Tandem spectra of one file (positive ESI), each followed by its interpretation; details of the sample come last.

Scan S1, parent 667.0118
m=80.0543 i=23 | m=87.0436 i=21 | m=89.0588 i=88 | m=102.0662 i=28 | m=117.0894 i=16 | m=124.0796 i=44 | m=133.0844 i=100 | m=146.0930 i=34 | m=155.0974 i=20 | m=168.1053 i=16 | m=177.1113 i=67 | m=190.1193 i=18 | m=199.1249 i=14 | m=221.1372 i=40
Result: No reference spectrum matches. No confident formula. Low-mass fragments fit 89.0588 C4H9O2+, 87.0436 C4H7O2+. Eluted at 278 s.

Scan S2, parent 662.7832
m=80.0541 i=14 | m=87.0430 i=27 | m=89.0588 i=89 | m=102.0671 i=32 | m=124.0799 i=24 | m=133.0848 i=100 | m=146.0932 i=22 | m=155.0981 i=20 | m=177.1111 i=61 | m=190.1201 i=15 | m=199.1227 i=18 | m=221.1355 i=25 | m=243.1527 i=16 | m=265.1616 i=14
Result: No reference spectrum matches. No confident formula. Low-mass fragments fit 89.0588 C4H9O2+, 87.0430 C4H7O2+. Eluted at 279 s.

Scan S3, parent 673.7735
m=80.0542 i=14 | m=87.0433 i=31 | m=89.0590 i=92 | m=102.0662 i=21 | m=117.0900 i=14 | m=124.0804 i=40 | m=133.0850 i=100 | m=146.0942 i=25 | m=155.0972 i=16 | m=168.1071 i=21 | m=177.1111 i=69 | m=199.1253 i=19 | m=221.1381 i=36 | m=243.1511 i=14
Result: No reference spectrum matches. No confident formula. Low-mass fragments fit 89.0590 C4H9O2+, 87.0433 C4H7O2+. Eluted at 280 s.

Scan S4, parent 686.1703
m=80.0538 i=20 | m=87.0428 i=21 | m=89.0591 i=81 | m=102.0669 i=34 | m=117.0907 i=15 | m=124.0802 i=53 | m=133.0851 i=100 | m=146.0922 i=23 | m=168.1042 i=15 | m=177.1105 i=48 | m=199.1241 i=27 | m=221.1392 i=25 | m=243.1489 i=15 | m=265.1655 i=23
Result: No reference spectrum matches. No confident formula. Low-mass fragments fit 89.0591 C4H9O2+. Eluted at 280 s.

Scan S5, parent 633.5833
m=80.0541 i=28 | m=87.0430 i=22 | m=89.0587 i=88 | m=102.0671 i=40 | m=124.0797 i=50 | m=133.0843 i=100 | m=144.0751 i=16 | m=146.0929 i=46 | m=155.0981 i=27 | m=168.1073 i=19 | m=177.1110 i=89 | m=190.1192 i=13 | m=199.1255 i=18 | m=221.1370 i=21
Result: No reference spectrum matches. No confident formula. Low-mass fragments fit 89.0587 C4H9O2+, 87.0430 C4H7O2+. Eluted at 283 s.

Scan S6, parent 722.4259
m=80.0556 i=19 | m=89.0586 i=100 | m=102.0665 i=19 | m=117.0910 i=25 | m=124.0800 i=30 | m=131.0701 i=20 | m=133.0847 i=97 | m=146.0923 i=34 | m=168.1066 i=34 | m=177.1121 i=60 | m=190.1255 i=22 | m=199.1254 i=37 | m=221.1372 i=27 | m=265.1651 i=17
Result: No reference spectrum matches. No confident formula. Low-mass fragments fit 117.0910 C6H13O2+, 89.0586 C4H9O2+. Eluted at 284 s.

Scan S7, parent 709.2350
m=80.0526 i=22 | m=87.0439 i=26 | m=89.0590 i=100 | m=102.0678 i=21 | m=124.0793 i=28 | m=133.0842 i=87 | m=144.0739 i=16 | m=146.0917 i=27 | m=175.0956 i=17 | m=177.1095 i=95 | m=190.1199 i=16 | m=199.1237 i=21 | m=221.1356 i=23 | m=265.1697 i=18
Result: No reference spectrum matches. No confident formula. Low-mass fragments fit 146.0917 C5H12N3O2+, 89.0590 C4H9O2+, 87.0439 C4H7O2+. Eluted at 284 s.

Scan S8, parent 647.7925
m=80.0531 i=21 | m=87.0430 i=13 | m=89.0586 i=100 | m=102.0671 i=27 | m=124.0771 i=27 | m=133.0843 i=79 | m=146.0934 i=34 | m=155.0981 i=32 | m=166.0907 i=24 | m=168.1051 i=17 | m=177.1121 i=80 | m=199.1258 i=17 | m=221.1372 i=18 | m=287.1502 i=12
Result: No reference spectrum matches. No confident formula. Low-mass fragments fit 89.0586 C4H9O2+, 87.0430 C4H7O2+. Eluted at 284 s.

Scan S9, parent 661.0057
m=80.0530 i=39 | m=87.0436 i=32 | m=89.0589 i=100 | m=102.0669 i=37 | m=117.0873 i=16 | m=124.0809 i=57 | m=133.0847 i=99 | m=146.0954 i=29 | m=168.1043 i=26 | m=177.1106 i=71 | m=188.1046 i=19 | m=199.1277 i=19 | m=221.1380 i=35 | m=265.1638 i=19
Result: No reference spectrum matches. No confident formula. Low-mass fragments fit 146.0954 C10H12N+, 89.0589 C4H9O2+, 87.0436 C4H7O2+. Eluted at 284 s.

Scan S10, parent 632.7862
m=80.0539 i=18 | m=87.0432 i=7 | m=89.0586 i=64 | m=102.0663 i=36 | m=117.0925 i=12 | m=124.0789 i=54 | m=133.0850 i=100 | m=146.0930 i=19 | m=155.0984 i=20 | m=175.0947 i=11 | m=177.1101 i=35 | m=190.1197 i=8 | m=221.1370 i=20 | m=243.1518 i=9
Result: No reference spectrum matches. No confident formula. Low-mass fragments fit 89.0586 C4H9O2+, 87.0432 C4H7O2+. Eluted at 285 s.

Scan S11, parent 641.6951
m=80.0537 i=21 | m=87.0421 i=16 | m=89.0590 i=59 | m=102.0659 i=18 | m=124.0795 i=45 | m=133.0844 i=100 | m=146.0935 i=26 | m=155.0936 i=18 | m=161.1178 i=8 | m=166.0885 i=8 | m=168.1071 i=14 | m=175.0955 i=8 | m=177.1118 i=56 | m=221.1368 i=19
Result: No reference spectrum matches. No confident formula. Low-mass fragments fit 161.1178 C8H17O3+, 89.0590 C4H9O2+. Eluted at 285 s.

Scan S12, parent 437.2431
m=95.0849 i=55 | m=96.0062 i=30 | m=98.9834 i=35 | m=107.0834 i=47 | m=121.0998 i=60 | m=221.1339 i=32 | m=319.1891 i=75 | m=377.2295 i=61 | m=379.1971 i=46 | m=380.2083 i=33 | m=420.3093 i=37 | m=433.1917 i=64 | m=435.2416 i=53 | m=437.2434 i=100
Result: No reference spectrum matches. No confident formula. Low-mass fragments fit 95.0849 C7H11+. Eluted at 350 s.

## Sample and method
Organism: Homo sapiens
Acquired on: maXis
Study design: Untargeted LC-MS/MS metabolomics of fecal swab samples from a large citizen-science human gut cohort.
Material: feces
Clinical group: healthy
Extract: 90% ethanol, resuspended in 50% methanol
Title: AmericanGut3K dataset
Repository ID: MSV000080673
